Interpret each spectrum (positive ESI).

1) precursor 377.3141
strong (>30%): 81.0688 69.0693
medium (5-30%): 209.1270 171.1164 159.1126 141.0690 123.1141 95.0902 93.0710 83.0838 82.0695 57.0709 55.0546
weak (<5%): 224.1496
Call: Small ions: 93.0710 C7H9+, 83.0838 C6H11+, 69.0693 C5H9+, 57.0709 C4H9+, 55.0546 C4H7+. Tentative formulas, best first: C23H41N2O2+ (score 0.45, explains 74%). Elutes at 3.4 min.

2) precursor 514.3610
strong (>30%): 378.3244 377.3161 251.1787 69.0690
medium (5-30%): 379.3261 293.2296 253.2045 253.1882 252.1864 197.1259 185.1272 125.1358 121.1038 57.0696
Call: Small ions: 69.0690 C5H9+, 57.0696 C4H9+. Tentative formulas, best first: C30H48N3O4+ (score 0.14, explains 85%). Elutes at 3.4 min.

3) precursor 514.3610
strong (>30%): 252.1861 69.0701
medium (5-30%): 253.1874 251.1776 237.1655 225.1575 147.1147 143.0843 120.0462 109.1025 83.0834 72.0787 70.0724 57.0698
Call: Small ions: 69.0701 C5H9+, 57.0698 C4H9+. Elutes at 3.4 min.

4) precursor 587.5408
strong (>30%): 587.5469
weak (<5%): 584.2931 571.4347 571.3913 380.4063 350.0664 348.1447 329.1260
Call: The ion is C36H72N2NaO2+. Another ion of the same compound would help confirm this. Elutes at 3.4 min.

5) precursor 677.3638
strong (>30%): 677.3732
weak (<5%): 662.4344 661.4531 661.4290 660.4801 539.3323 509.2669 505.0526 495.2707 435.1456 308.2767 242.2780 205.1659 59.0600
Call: Best ion formula, uncertain: C41H49N4O5+. This scan alone may not settle the call. Elutes at 3.4 min.

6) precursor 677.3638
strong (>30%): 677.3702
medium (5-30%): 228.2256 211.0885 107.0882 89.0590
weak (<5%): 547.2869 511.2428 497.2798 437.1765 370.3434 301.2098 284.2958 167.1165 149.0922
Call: Best ion formula, uncertain: C41H49N4O5+. This scan alone may not settle the call. Estimated probability 0.67. Elutes at 3.4 min.

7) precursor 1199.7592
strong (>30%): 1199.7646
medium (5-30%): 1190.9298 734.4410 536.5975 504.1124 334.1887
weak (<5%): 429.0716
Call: Best ion formula, uncertain: C73H108NaO12+. This scan alone may not settle the call. Elutes at 3.4 min.

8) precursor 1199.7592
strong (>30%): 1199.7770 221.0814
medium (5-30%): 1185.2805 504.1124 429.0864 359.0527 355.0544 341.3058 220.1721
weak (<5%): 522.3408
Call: [M+Na]+ of C73H108O12, probably Antioxidant 1010, CC(C)(C)c1cc(CCC(=O)OCC(COC(=O)CCc2cc(C(C)(C)C)c(O)c(C(C)(C)C)c2)(COC(=O)CCc2cc(C(C)(C)C)c(O)c(C(C)(C)C)c2)COC(=O)CCc2cc(C(C)(C)C)c(O)c(C(C)(C)C)c2)cc(C(C)(C)C)c1O. Likely class: Carboxylic acids and derivatives. This scan alone may not settle the call. Estimated probability 0.86. Elutes at 3.4 min.
Candidates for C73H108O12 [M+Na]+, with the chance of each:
- Antioxidant 1010, CC(C)(C)c1cc(CCC(=O)OCC(COC(=O)CCc2cc(C(C)(C)C)c(O)c(C(C)(C)C)c2)(COC(=O)CCc2cc(C(C)(C)C)c(O)c(C(C)(C)C)c2)COC(=O)CCc2cc(C(C)(C)C)c(O)c(C(C)(C)C)c2)cc(C(C)(C)C)c1O (0.86)
- none of these (0.14)

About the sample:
Species: Antarctic bacteria
Instrument: Agilent QTOF
Preparation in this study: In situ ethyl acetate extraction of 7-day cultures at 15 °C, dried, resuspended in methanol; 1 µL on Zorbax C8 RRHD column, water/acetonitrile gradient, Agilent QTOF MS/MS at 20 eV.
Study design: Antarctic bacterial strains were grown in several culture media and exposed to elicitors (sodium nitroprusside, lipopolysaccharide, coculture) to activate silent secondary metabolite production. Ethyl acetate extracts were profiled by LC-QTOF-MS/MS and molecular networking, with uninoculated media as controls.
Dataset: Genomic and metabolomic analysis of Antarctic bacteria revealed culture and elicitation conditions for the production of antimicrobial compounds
